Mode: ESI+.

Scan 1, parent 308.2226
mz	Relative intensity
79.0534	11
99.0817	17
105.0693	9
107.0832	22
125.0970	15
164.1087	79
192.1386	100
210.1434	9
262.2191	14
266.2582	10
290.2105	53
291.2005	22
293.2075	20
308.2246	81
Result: By mass alone: 105.0693 C8H9+, 79.0534 C6H7+. RT = 339 s

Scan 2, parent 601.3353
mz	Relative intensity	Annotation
89.0586	3
155.0100	8	C3H8O5P+
173.0206	3
199.1700	2
261.0405	4
267.2696	3
335.0704	2
339.2905	5	C21H39O3+
340.2980	3
341.3052	100	C21H41O3+
342.3068	24
343.3129	2
421.2690	2
583.3246	14	C27H52O11P+ loss of H2O
Result: Probably LPI 18:0, C27H53O12P, as [M+H]+. RT = 340 s

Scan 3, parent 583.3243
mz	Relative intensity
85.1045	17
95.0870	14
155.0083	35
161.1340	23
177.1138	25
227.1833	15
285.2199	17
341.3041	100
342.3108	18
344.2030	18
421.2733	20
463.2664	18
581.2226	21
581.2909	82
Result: Tentatively the lipid LPI 18:0 (C27H53O12P, [M+H-H2O]+). RT = 341 s

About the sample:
Sample origin: Homo sapiens
MS platform: maXis impact HD
This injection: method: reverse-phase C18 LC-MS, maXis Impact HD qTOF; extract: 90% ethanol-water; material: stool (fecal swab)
Title: American Gut Phase 1 - Metabolomics
